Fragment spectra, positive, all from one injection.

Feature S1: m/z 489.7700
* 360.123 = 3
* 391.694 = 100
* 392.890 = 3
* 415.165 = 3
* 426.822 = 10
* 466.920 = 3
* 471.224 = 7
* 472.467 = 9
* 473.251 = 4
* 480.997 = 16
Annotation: Reads as inorganic or metal-containing ion. This scan alone may not settle the call. (p = 0.78). RT = 124 s

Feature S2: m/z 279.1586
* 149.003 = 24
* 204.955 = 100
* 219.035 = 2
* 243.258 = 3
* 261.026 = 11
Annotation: Ion formula C16H23O4+; adduct and structure open. This scan alone may not settle the call. Much of the strong signal is not assigned to this ion. RT = 115 s

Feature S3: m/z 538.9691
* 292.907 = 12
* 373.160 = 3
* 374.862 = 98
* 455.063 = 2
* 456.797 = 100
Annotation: Reads as inorganic or metal-containing ion. This scan alone may not settle the call. (p = 0.78). RT = 167 s

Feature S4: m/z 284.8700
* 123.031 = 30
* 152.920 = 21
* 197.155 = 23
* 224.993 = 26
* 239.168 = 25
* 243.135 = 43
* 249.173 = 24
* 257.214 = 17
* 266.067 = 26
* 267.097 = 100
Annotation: Reads as inorganic or metal-containing ion. This scan alone may not settle the call. (p = 0.78). RT = 337 s

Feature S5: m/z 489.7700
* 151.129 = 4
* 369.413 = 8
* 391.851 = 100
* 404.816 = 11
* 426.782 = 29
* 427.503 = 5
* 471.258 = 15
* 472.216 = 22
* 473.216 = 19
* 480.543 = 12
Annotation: Reads as inorganic or metal-containing ion. This scan alone may not settle the call. (p = 0.78). RT = 188 s

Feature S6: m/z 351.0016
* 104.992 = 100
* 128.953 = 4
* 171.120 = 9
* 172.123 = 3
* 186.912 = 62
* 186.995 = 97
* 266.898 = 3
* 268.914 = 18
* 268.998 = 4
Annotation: Probably not a sample metabolite as such: salt cluster ion, C8H12O8Na5+. (p = 0.97). RT = 170 s

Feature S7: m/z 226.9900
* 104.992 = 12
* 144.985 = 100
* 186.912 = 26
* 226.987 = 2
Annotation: Probably not a sample metabolite as such: salt cluster ion, C4H7O5Na4+. (p = 0.97). RT = 161 s

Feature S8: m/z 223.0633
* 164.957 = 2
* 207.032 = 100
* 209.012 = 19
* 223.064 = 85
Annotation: Reads as siloxane background ion. (p = 0.95). RT = 312 s

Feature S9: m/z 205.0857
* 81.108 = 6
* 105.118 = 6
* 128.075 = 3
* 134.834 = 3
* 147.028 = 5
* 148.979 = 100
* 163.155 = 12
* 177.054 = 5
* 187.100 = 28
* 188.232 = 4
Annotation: Ion formula probably C12H13O3+. This scan alone may not settle the call. Much of the strong signal is not assigned to this ion. RT = 269 s

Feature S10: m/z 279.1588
* 149.023 = 100 = C8H5O3+
* 180.904 = 2
* 260.861 = 13
* 279.158 = 7 = C16H23O4+ precursor
Annotation: Likely formula C16H22O4 ([M+H]+, ion C16H23O4+). (p = 0.87). RT = 184 s.
Structure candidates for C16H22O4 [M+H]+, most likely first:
- 30% Dibutyl phthalate, CCCCOC(=O)c1ccccc1C(=O)OCCCC
- 11% MEHP, CCCCC(CC)COC(=O)c1ccccc1C(=O)O
- 10% Diisobutyl phthalate, CC(C)COC(=O)c1ccccc1C(=O)OCC(C)C
- 6% Octyl hydrogen phthalate, CCCCCCCCOC(=O)c1ccccc1C(=O)O
- 43% something else

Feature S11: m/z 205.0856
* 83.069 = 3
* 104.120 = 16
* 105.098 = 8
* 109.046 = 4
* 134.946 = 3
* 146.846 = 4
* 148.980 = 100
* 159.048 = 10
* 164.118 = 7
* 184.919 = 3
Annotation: Ion formula probably C12H13O3+. This scan alone may not settle the call. Much of the strong signal is not assigned to this ion. RT = 320 s

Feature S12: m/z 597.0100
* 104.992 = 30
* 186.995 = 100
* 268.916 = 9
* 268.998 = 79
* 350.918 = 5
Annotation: Probably not a sample metabolite as such: salt cluster ion, C14H21O14Na8+. (p = 0.94). RT = 162 s

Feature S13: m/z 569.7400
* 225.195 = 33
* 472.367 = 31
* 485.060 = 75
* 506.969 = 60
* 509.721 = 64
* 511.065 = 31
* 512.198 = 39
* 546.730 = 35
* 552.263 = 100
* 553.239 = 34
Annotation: Reads as inorganic or metal-containing ion. This scan alone may not settle the call. (p = 0.78). RT = 192 s

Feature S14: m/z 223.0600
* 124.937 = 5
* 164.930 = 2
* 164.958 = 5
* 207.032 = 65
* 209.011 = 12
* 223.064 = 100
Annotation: Reads as siloxane background ion. (p = 0.95). RT = 242 s

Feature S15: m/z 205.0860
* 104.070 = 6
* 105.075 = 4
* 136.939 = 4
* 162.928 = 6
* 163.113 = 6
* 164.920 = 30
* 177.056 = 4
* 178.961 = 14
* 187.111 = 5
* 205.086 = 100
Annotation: Ion formula probably C12H13O3+. This scan alone may not settle the call. RT = 178 s

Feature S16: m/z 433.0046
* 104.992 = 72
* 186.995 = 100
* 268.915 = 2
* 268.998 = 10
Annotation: Probably not a sample metabolite as such: salt cluster ion, C10H15O10Na6+. (p = 0.87). RT = 159 s

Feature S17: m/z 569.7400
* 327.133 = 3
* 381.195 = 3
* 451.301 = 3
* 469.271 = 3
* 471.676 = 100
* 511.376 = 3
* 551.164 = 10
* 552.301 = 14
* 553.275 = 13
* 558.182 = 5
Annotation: Reads as inorganic or metal-containing ion. This scan alone may not settle the call. (p = 0.78). RT = 133 s

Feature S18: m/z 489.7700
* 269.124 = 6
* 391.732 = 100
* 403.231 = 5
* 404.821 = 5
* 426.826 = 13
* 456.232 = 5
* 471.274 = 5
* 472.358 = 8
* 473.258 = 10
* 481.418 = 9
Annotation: Reads as inorganic or metal-containing ion. This scan alone may not settle the call. (p = 0.78). RT = 211 s

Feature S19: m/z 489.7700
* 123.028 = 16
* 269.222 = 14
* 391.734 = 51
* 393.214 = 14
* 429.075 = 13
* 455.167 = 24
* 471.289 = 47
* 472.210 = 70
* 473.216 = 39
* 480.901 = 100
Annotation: Reads as inorganic or metal-containing ion. This scan alone may not settle the call. (p = 0.78). RT = 147 s

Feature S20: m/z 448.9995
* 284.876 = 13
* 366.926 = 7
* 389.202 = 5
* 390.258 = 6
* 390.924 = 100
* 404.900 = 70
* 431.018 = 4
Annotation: Reads as inorganic or metal-containing ion. This scan alone may not settle the call. (p = 0.78). RT = 166 s

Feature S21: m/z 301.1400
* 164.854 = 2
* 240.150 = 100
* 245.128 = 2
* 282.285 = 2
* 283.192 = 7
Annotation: Likely formula C16H22O4 ([M+Na]+, ion C16H22NaO4+). This ion alone may not settle the call. (p = 0.84). RT = 360 s

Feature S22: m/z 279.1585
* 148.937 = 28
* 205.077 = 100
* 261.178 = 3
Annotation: Ion formula probably C16H23O4+. This scan alone may not settle the call. Much of the strong signal is not assigned to this ion. RT = 296 s

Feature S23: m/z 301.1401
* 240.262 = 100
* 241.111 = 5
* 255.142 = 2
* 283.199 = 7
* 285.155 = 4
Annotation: Ion formula C16H22NaO4+; adduct and structure open. This ion alone may not settle the call. RT = 317 s

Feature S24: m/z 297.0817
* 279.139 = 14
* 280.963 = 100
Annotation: Reads as siloxane background ion. This scan alone may not settle the call. (p = 0.93). RT = 384 s

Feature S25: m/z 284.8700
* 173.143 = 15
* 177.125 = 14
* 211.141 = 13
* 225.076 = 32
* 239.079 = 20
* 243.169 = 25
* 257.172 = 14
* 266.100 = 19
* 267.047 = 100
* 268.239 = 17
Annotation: Reads as inorganic or metal-containing ion. This scan alone may not settle the call. (p = 0.78). RT = 293 s

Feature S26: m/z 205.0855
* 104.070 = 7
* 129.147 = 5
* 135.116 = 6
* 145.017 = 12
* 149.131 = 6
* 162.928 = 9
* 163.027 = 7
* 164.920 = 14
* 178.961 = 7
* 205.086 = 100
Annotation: Ion formula probably C12H13O3+. This scan alone may not settle the call. RT = 149 s

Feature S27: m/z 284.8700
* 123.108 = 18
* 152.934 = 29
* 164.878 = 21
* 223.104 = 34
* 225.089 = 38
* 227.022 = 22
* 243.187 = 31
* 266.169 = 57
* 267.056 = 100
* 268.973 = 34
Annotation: Reads as inorganic or metal-containing ion. This scan alone may not settle the call. (p = 0.78). RT = 273 s

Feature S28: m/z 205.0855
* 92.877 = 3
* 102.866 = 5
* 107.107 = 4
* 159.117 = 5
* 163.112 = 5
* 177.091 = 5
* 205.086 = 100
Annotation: Ion formula probably C12H13O3+. This scan alone may not settle the call. RT = 246 s

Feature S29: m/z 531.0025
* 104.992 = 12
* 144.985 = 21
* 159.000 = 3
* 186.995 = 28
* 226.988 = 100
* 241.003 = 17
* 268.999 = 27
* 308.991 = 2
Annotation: Reads as inorganic or metal-containing ion. This scan alone may not settle the call. (p = 0.58). RT = 162 s

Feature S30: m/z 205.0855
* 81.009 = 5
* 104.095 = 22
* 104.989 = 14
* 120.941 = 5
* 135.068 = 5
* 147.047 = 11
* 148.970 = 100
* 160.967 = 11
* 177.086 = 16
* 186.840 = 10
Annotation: Ion formula probably C12H13O3+. This scan alone may not settle the call. Much of the strong signal is not assigned to this ion. RT = 359 s

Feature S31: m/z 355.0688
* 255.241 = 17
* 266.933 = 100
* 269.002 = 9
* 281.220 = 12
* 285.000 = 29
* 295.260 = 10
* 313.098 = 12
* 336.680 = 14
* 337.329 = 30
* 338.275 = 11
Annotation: Reads as siloxane background ion. This scan alone may not settle the call. (p = 0.93). RT = 395 s

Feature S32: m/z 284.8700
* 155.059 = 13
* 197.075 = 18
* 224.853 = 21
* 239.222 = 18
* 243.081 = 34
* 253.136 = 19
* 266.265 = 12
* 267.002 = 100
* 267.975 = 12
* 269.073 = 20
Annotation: Reads as inorganic or metal-containing ion. This scan alone may not settle the call. (p = 0.78). RT = 195 s

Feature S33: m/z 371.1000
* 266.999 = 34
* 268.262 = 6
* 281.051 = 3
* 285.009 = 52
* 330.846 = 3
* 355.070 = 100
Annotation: Reads as siloxane background ion. (p = 0.95). RT = 373 s

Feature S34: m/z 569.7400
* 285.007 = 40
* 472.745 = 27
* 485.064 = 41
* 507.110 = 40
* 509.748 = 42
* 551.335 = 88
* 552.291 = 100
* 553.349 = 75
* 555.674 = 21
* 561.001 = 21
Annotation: Reads as inorganic or metal-containing ion. This scan alone may not settle the call. (p = 0.78). RT = 215 s

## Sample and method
Instrument: LTQ Velos ETD
Sample: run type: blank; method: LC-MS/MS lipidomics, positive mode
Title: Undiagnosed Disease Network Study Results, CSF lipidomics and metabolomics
